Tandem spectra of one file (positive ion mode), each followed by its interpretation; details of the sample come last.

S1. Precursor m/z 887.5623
mz=109.0809 int=10; mz=262.0377 int=10; mz=275.1044 int=9; mz=401.3633 int=10; mz=516.2549 int=12 = C35H34NO3+; mz=545.3890 int=9; mz=549.2440 int=14; mz=550.2690 int=8 = C34H36N3O4+; mz=567.0728 int=9; mz=591.2498 int=43 = C36H35N2O6+; mz=608.2188 int=14; mz=608.2612 int=20; mz=609.1548 int=9; mz=609.2226 int=15; mz=609.2745 int=100 = C35H37N4O6+; mz=610.2765 int=31; mz=705.4930 int=9; mz=887.5734 int=56 = C55H75N4O6+ (precursor)
Assignment: Tentative composition C55H75N4O6+. A better scan would help confirm this. Observed at 9.9 min.
Candidates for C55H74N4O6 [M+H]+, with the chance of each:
Bacteriochlorophyll B, CC=C1c2cc3[nH]c4c(c3C)C(=O)C(C(=O)OC)c4c3nc(cc4[nH]c(cc(n2)C1C)c(C(C)=O)c4C)C(C)C3CCC(=O)OCC=C(C)CCCC(C)CCCC(C)CCCC(C)C: 0.10
C=Cc1c2[nH]c(c1C)C=C1NC(=C3c4[nH]c(c(C)c4C(=O)C3C(=O)OC)C=c3[nH]c(c(C=O)c3CC)=C2)C(CCC(=O)OCC=C(C)CCCC(C)CCCC(C)CCCC(C)C)C1C: 0.03
C=Cc1c(=CO)c2cc3nc(c4c5nc(cc6[nH]c(cc1[nH]2)c(C)c6CC)=C(C)C5=C(O)C4C(=O)OC)C(CCC(=O)OCC=C(C)CCCC(C)CCCC(C)CCCC(C)C)C3C: 0.03
none of these: 0.84

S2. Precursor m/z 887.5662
mz=101.0913 int=9; mz=126.0376 int=8; mz=219.1830 int=10; mz=396.9722 int=8; mz=416.2060 int=10 = C23H30NO6+; mz=519.2382 int=8 = C32H31N4O3+; mz=522.2208 int=9; mz=536.2428 int=8 = C34H34NO5+; mz=548.2468 int=15 = C35H34NO5+; mz=549.2407 int=23 = C34H33N2O5+; mz=559.2435 int=9 = C37H35O5+; mz=559.2857 int=8 = C38H39O4+; mz=591.2643 int=34 = C35H35N4O5+; mz=608.2580 int=58; mz=609.2694 int=100 = C35H37N4O6+; mz=610.2714 int=29; mz=610.3179 int=10 = C38H44NO6+; mz=705.4950 int=9
Assignment: Tentative composition C55H75N4O6+. Likely class: Tetrapyrroles and derivatives. Observed at 9.9 min.
Candidates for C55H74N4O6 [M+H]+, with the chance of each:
Bacteriochlorophyll B, CC=C1c2cc3[nH]c4c(c3C)C(=O)C(C(=O)OC)c4c3nc(cc4[nH]c(cc(n2)C1C)c(C(C)=O)c4C)C(C)C3CCC(=O)OCC=C(C)CCCC(C)CCCC(C)CCCC(C)C: 0.15
C=Cc1c2[nH]c(c1C)C=C1NC(=C3c4[nH]c(c(C)c4C(=O)C3C(=O)OC)C=c3[nH]c(c(C=O)c3CC)=C2)C(CCC(=O)OCC=C(C)CCCC(C)CCCC(C)CCCC(C)C)C1C: 0.05
C=Cc1c(=CO)c2cc3nc(c4c5nc(cc6[nH]c(cc1[nH]2)c(C)c6CC)=C(C)C5=C(O)C4C(=O)OC)C(CCC(=O)OCC=C(C)CCCC(C)CCCC(C)CCCC(C)C)C3C: 0.04
none of these: 0.76

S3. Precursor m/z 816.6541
mz=262.2525 int=24 = C18H32N+; mz=263.2450 int=14; mz=268.2650 int=8 = C17H34NO+; mz=280.2628 int=26 = C18H34NO+; mz=281.2619 int=10; mz=298.2745 int=15 = C18H36NO2+; mz=356.3565 int=9; mz=428.3716 int=12 = C25H50NO4+; mz=592.5007 int=9; mz=618.5820 int=24 = C40H76NO3+ (C6H14O7 lost); mz=619.5786 int=7 = C44H75O+ (C2H15NO9 lost); mz=619.6134 int=7 = C45H79+ (CH11NO10 lost); mz=636.5940 int=100 = C40H78NO4+ (C6H12O6 lost); mz=637.5956 int=26; mz=638.6128 int=6 = C40H80NO4+ (C6H10O6 lost); mz=654.5988 int=51 = C40H80NO5+ (C6H10O5 lost); mz=655.6054 int=12 = C44H79O3+ (C2H11NO7 lost); mz=656.5933 int=7 = C43H78NO3+ (C3H12O7 lost)
Assignment: A weak lead: HexCer 40:1;O4, C46H89NO10, [M+H]+. Observed at 9.9 min.

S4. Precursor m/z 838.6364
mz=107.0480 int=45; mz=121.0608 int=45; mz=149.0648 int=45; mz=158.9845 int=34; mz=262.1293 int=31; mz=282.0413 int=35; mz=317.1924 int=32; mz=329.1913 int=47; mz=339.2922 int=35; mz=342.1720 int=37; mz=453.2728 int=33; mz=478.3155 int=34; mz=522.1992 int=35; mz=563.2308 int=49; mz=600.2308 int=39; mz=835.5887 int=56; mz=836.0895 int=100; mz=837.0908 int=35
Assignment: The ion is C46H89NNaO10+. Another ion of the same compound would help confirm this. Observed at 9.9 min.

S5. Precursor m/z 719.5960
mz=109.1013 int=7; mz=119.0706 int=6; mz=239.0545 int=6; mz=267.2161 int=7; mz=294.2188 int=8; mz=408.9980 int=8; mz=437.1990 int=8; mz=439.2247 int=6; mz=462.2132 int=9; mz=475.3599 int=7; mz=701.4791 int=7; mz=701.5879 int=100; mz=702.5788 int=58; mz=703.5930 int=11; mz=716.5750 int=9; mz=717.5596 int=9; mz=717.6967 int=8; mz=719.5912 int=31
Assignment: Losses from the precursor: H2O to 701.5879. Small ions: 119.0706 C5H11O3+, 109.1013 C8H13+. No formula scored well. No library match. Observed at 10.2 min.

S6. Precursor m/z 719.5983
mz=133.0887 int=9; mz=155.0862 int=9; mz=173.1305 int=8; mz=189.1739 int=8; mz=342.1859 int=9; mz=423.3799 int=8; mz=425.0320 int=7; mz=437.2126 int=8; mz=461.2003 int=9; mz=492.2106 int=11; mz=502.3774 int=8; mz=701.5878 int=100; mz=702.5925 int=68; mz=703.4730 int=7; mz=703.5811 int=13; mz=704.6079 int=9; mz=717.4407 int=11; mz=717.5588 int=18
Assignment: Losses from the precursor: H2O to 701.5878. Small ions: 155.0862 C12H11+. No formula scored well. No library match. Observed at 10.2 min.

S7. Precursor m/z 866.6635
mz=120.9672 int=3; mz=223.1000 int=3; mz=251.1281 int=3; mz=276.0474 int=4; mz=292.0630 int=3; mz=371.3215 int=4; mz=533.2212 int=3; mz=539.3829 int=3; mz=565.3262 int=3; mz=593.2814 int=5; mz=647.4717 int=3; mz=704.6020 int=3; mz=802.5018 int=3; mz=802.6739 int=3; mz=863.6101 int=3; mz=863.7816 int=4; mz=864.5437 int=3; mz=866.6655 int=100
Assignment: Tentative composition C48H93NNaO10+. Another ion of the same compound would help confirm this. Observed at 10.6 min.

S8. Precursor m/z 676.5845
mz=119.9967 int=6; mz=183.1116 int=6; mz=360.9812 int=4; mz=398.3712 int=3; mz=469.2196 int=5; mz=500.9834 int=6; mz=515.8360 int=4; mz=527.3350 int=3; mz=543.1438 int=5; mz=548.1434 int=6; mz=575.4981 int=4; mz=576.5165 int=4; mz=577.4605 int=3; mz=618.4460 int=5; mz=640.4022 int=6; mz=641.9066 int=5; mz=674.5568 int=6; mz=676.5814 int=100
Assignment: Tentative composition C40H79NNaO5+. Another ion of the same compound would help confirm this. Observed at 10.8 min.

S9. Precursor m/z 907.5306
mz=386.1167 int=8; mz=487.3593 int=6; mz=553.2133 int=100; mz=554.0917 int=7; mz=554.2257 int=18; mz=579.2397 int=8 = C35H32N4NaO3+; mz=597.2034 int=12 = C35H30N2NaO6+; mz=598.2023 int=10; mz=629.2228 int=17; mz=630.2296 int=13; mz=750.5244 int=7; mz=785.7386 int=6; mz=831.0187 int=8; mz=837.0779 int=7; mz=870.9791 int=7; mz=904.8032 int=9; mz=905.1831 int=8; mz=907.5291 int=22 = C55H72N4NaO6+ (precursor)
Assignment: Tentative composition C55H72N4NaO6+. A better scan would help confirm this. Observed at 11.4 min.
Candidates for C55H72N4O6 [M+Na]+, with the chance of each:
Pheophytin-b, C=Cc1c(C)c2cc3nc(c4c5[nH]c(cc6nc(cc1[nH]2)C(C=O)=C6CC)c(C)c5C(=O)C4C(=O)OC)C(CCC(=O)OCC=C(C)CCCC(C)CCCC(C)CCCC(C)C)C3C: 0.15
C=CC1=C(C)C2=NC1=CC1=NC(=CC3=NC4=C(C5=NC(=C2)C(C)C5CC(O)C(=O)OCC=C(C)CCCC(C)CCCC(C)CCCC(C)C)C(C(=O)OC)C(=O)C4=C3C)C(CC)=C1C: 0.03
none of these: 0.82

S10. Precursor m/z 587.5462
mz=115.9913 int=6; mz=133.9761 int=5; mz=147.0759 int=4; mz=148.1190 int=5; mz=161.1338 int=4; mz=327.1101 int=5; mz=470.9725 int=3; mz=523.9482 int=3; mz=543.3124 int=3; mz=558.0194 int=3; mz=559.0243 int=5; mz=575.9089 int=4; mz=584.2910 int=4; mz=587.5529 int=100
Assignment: The ion is C36H72N2NaO2+. Another ion of the same compound would help confirm this. Observed at 11.4 min.

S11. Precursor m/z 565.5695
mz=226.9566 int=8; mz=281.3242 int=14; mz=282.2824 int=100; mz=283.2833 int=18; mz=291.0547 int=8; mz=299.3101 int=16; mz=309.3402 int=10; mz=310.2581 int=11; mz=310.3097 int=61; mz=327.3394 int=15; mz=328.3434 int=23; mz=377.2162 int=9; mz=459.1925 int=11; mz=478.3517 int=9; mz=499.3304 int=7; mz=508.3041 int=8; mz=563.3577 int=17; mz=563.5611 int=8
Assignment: The ion is C36H73N2O2+. A better scan would help confirm this. Some main peaks are unassigned, so the spectrum may be mixed. Observed at 11.5 min.

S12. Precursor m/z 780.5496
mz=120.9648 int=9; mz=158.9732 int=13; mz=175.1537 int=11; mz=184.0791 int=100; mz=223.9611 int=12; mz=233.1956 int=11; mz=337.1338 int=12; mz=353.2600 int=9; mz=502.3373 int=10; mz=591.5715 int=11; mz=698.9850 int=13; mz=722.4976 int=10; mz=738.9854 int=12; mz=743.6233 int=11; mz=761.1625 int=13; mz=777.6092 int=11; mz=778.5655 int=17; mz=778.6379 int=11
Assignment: Tentative composition C44H79NO8P+. A better scan would help confirm this. Some main peaks are unassigned, so the spectrum may be mixed. Observed at 12.0 min.

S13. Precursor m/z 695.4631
mz=109.0991 int=29; mz=110.1061 int=15; mz=120.9652 int=30; mz=162.1409 int=25; mz=190.9002 int=19; mz=243.2265 int=23; mz=335.2589 int=15 = C21H35O3+; mz=433.2335 int=41; mz=437.3327 int=19; mz=461.1624 int=17; mz=575.4988 int=89 = C35H68NaO4+ (C2HO4P lost); mz=576.5089 int=83; mz=577.5158 int=30; mz=597.4813 int=100 = C37H66NaO4+ (H3PO4 lost); mz=598.4839 int=50; mz=601.4980 int=15; mz=693.6296 int=16; mz=695.4642 int=77 = C37H69NaO8P+ (precursor)
Assignment: Likely the lipid PA 34:2 (C37H69O8P, [M+Na]+). Observed at 12.2 min.

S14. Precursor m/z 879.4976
mz=200.9539 int=5; mz=226.9518 int=6; mz=268.9799 int=7 = C8H7NaO7P+; mz=283.0235 int=45; mz=285.0226 int=6; mz=286.9932 int=100; mz=287.9959 int=12; mz=325.2094 int=5; mz=339.1230 int=5; mz=400.9276 int=4; mz=430.9185 int=5; mz=550.7699 int=5; mz=593.5423 int=5; mz=739.4345 int=4; mz=875.5743 int=4; mz=876.5486 int=5; mz=877.5032 int=5; mz=879.4909 int=88 = C45H77NaO13P+ (precursor)
Assignment: A weak lead: PI 36:5, C45H77O13P, [M+Na]+. Observed at 12.2 min.

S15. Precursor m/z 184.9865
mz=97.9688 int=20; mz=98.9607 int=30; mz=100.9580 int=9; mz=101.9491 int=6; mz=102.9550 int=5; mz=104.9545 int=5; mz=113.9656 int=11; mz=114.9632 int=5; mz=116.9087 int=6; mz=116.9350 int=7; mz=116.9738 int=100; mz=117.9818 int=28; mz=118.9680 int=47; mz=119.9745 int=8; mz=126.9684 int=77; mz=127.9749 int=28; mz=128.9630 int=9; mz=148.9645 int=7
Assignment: Likely inorganic or metal-containing ion. Observed at 12.4 min.

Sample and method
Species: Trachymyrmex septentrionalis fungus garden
Mass spectrometer: maXis
Material: fungus garden
Extract: dichloromethane-methanol 2:1
Latitude and longitude as deposited: 34.68 N, 78.60 W
Method: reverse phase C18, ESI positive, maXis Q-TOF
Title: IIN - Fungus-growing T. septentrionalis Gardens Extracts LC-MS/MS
Tags: Trachymyrmex septentrionalis, Fungus-growing ants
Repository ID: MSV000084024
